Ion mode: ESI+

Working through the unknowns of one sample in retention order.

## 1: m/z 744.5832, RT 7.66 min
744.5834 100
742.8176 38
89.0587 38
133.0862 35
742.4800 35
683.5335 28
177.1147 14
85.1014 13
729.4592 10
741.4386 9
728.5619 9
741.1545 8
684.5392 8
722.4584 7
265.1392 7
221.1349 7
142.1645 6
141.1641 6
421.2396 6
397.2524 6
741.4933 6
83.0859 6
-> Tentative composition C38H82NO12+.

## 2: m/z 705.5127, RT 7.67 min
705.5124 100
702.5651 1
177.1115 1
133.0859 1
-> Tentative composition C36H74NaO11+. This ion alone may not settle the call.
Peak assignments: m/z 133.0859 C6H13O3+ | m/z 705.5124 C36H74NaO11+ (precursor)

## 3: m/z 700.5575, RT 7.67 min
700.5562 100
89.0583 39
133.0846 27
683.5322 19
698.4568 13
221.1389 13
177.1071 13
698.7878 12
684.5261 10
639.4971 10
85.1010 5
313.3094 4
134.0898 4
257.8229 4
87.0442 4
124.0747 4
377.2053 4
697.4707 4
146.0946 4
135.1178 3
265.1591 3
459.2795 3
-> Tentative composition C36H78NO11+.
Peak assignments: m/z 85.1010 C6H13+ | m/z 87.0442 C4H7O2+ | m/z 89.0583 C4H9O2+ | m/z 133.0846 C6H13O3+ | m/z 221.1389 C13H19NO2+• | m/z 313.3094 C20H41O2+ | m/z 459.2795 C20H43O11+ | m/z 700.5562 C36H78NO11+ (precursor)

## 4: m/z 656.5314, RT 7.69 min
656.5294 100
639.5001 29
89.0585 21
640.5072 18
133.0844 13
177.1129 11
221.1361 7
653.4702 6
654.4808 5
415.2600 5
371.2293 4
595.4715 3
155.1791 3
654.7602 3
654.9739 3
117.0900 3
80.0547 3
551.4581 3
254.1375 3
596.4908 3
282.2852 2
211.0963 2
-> Tentative composition C34H74NO10+.
Peak assignments: m/z 117.0900 C6H13O2+ | m/z 155.1791 C11H23+ | m/z 211.0963 C11H15O4+ | m/z 254.1375 C13H20NO4+ | m/z 639.5001 C34H71O10+ loss of NH3 | m/z 656.5294 C34H74NO10+ (precursor)

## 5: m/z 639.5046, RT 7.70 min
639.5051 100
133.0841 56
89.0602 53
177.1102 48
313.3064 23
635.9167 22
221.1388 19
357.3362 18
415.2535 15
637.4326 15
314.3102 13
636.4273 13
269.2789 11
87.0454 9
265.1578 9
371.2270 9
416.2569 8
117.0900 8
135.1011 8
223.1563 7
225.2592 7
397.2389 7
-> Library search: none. No formula scored well. Low-mass fragments fit 135.1011 C6H15O3+.

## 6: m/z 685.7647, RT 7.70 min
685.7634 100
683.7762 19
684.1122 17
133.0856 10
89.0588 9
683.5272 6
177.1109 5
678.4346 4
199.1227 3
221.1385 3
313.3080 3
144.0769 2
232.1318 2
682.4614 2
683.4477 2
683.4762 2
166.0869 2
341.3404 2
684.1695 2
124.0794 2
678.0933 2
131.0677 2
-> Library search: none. No formula scored well. Low-mass fragments fit 133.0856 C6H13O3+, 89.0588 C4H9O2+.

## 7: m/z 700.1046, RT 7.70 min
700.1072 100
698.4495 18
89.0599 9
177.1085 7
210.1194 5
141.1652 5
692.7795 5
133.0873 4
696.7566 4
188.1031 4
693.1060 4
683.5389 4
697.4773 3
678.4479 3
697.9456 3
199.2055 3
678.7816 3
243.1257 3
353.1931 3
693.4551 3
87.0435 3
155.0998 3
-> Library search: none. No formula scored well. Low-mass fragments fit 89.0599 C4H9O2+, 87.0435 C4H7O2+.

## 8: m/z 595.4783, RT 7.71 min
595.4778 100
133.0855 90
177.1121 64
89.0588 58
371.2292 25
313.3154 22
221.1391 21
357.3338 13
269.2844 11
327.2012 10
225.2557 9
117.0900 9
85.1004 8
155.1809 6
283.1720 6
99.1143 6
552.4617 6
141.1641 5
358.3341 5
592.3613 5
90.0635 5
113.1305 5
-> C32H67O9+; most likely C32H66O9 as [M+H]+. No structure assigned.
Peak assignments: m/z 85.1004 C6H13+ | m/z 117.0900 C6H13O2+ | m/z 225.2557 C16H33+ | m/z 357.3338 C22H45O3+ | m/z 595.4778 C32H67O9+ (precursor)
Chance of each structure for C32H66O9 [M+H]+: CCCCCCCCCCCCCCCCOCCOCCOCCOCCOCCOCCOCCOCCO, p=35% | something else, p=65%

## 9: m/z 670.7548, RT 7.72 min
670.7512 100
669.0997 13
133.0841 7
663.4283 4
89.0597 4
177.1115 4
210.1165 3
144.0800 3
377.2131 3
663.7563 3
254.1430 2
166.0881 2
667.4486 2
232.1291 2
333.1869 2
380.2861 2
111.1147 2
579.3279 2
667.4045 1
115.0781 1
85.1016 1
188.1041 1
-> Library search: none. No formula scored well. Low-mass fragments fit 144.0800 C10H10N+, 89.0597 C4H9O2+.

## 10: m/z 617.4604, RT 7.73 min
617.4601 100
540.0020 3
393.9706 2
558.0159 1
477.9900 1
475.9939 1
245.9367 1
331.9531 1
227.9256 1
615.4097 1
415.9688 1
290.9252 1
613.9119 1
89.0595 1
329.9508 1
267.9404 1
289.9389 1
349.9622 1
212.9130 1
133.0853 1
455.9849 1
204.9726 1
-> Tentative composition C32H66NaO9+. This ion alone may not settle the call.

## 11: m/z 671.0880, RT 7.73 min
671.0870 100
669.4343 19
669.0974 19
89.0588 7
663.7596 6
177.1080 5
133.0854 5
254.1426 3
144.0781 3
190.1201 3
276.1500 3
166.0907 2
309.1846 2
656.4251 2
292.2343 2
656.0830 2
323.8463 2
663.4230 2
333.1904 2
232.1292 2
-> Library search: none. No formula scored well. Low-mass fragments fit 133.0854 C6H13O3+, 89.0588 C4H9O2+.

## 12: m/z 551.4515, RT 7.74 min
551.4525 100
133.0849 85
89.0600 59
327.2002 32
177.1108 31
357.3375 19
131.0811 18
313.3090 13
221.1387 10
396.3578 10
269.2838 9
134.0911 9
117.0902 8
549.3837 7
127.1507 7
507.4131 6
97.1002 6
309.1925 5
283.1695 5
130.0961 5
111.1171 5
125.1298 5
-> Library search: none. No formula scored well. Low-mass fragments fit 131.0811 C5H11N2O2+, 130.0961 C5H12N3O+, 117.0902 C6H13O2+, 97.1002 C7H13+.

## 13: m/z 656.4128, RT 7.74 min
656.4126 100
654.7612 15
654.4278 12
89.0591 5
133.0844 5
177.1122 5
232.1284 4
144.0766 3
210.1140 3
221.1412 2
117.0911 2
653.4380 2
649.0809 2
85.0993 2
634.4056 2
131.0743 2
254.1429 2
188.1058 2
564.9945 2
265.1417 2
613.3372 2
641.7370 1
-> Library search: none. No formula scored well. Low-mass fragments fit 117.0911 C6H13O2+, 89.0591 C4H9O2+.

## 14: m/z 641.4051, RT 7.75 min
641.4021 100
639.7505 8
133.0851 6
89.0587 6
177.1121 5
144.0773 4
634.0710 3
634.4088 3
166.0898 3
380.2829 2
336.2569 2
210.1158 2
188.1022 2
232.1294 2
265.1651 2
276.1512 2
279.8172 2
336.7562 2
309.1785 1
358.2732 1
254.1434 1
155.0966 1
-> Tentative composition C36H58NaO8+. A better scan would help confirm this.

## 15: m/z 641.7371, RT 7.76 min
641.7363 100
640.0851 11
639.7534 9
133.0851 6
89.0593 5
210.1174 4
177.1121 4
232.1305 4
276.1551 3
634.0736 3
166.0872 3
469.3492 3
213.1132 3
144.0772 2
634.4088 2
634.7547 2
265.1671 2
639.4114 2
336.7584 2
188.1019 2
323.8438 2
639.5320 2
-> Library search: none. No formula scored well. Low-mass fragments fit 133.0851 C6H13O3+, 89.0593 C4H9O2+.

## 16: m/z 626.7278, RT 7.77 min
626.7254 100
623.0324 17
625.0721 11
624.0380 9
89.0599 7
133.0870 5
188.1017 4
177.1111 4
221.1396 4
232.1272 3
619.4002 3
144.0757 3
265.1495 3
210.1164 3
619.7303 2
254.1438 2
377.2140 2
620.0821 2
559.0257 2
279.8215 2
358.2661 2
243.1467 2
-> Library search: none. No formula scored well. Low-mass fragments fit 144.0757 C5H10N3O2+, 89.0599 C4H9O2+.

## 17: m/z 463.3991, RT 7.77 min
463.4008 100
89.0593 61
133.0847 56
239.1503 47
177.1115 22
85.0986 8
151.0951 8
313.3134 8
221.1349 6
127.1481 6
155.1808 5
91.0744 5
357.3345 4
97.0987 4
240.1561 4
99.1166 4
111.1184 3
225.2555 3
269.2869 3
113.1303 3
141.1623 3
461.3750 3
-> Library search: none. No formula scored well. Low-mass fragments fit 127.1481 C9H19+, 99.1166 C7H15+, 91.0744 C4H11O2+, 89.0593 C4H9O2+.

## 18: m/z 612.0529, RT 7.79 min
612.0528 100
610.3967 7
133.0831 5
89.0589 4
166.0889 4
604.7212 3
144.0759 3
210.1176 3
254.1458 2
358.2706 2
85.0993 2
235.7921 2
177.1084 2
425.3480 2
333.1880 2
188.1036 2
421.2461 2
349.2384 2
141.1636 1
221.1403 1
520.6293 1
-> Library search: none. No formula scored well. Low-mass fragments fit 144.0759 C5H10N3O2+, 141.1636 C10H21+, 89.0589 C4H9O2+.

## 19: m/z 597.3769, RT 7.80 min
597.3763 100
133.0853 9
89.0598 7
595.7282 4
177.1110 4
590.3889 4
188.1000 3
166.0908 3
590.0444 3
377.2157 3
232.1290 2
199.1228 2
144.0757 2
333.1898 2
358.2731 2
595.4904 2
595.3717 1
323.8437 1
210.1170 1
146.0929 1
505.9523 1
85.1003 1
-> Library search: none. No formula scored well. Low-mass fragments fit 144.0757 C5H10N3O2+, 133.0853 C6H13O3+, 89.0598 C4H9O2+, 85.1003 C6H13+.

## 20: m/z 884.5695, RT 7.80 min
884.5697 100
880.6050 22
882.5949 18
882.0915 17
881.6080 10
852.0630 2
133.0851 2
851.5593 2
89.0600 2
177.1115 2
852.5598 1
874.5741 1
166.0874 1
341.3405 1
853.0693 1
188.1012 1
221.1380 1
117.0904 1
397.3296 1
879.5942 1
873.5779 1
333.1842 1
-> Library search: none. No formula scored well. Low-mass fragments fit 133.0851 C6H13O3+, 89.0600 C4H9O2+.

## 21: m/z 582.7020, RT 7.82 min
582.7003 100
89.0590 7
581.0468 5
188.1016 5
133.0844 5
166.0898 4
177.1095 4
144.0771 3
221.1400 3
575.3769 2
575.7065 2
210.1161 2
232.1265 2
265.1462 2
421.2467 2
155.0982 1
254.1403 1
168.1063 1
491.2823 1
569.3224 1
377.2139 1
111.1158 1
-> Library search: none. No formula scored well. Low-mass fragments fit 111.1158 C8H15+, 89.0590 C4H9O2+.

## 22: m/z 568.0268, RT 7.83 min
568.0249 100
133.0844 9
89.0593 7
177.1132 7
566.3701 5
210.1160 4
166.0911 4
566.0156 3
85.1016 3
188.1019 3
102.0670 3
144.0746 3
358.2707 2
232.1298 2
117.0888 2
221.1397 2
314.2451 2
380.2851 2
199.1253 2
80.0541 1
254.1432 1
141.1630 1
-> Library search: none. No formula scored well. Low-mass fragments fit 141.1630 C10H21+, 89.0593 C4H9O2+.
